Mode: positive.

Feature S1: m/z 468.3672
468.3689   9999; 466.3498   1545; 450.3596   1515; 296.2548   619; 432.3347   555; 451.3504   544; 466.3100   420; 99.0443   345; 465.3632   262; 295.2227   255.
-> Ion formula probably C27H50NO5+. Retention time: 6.6 min.

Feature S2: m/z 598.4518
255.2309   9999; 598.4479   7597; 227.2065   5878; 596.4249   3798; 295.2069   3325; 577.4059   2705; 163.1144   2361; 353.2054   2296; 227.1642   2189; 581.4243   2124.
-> Losses from the precursor: NH3 to 581.4243. Retention time: 7.0 min.

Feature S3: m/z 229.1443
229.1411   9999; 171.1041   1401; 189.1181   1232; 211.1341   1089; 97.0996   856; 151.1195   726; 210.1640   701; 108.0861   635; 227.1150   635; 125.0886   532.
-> Losses from the precursor: H2O to 211.1341. Fragments with one fitting formula: 97.0996 C7H13+. Retention time: 7.3 min.

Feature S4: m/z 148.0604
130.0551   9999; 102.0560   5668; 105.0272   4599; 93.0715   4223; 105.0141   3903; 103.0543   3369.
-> Ion formula C5H10NO4+; adduct and structure open. Much of the strong signal is not assigned to this ion. Retention time: 6.5 min.

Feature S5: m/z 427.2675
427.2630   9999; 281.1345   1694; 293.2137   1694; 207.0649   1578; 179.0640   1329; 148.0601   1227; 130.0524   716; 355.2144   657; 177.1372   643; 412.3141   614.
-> Unknown. Retention time: 6.9 min.

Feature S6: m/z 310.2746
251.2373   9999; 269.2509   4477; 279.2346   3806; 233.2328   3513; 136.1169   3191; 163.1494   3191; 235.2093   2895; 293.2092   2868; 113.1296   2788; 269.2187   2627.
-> Ion formula probably C19H36NO2+. Much of the strong signal is not assigned to this ion. Retention time: 7.5 min.

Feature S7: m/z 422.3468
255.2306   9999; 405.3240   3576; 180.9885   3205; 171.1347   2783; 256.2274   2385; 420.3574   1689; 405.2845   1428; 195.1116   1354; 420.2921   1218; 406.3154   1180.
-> Losses from the precursor: NH3 to 405.3240. Retention time: 7.0 min.

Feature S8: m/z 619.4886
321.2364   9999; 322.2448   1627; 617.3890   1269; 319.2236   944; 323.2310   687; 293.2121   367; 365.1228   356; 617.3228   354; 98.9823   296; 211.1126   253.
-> Ion formula probably C36H68NaO6+. This ion alone may not settle the call. Much of the strong signal is not assigned to this ion. Retention time: 6.7 min.

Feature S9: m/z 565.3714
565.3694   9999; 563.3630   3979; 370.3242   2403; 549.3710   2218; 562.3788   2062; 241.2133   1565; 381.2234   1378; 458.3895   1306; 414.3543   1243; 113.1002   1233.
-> No annotation. Retention time: 6.6 min.

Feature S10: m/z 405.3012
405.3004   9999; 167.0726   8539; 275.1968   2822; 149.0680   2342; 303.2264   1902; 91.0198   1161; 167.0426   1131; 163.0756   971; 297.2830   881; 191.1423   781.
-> Unknown. Retention time: 7.2 min.

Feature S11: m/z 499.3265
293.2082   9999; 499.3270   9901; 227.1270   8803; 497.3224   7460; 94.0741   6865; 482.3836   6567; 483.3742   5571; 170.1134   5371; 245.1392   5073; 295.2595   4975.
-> Not annotated. Retention time: 7.5 min.

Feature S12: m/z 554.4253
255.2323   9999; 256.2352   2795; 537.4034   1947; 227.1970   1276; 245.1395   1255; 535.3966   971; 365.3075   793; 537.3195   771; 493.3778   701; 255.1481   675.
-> Tentatively CCCCCCCCCCCCCC(=O)OCCOCCOCCOCCOCCOCCOCCO or a related isomer (C28H56O9, [M+NH4]+). A better scan would help confirm this. Retention time: 7.0 min.
Chance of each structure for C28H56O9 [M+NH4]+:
0.67 CCCCCCCCCCCCCC(=O)OCCOCCOCCOCCOCCOCCOCCO
0.33 other
Assigned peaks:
245.1395: C12H21O5+
255.2323: C16H31O2+
493.3778: C26H53O8+ loss of C2H7NO
537.4034: C28H57O9+ loss of NH3

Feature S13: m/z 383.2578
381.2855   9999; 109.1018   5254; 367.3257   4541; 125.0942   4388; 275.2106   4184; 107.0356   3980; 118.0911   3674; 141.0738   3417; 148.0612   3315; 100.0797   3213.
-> Fragments with one fitting formula: 109.1018 C8H13+. Retention time: 7.6 min.

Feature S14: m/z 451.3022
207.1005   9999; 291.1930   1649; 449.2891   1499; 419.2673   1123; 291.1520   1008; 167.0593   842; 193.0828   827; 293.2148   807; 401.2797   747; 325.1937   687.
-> Unassigned. Retention time: 6.6 min.

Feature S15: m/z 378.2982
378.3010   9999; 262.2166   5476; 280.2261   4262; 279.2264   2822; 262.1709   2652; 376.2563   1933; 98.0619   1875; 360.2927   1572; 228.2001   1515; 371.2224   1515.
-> Ion formula probably C23H40NO3+. Retention time: 6.6 min.

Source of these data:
Organism or sample type: Homo sapiens
Acquired on: maXis
Preparation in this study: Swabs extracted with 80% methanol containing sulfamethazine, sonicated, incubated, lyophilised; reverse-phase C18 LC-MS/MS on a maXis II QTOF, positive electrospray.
Sample metadata: material: skin swab; treatment: decomposition of donor body outdoors; method: reverse phase C18, positive ESI, maXis II; clinical group: deceased; extract: 80% methanol
Title: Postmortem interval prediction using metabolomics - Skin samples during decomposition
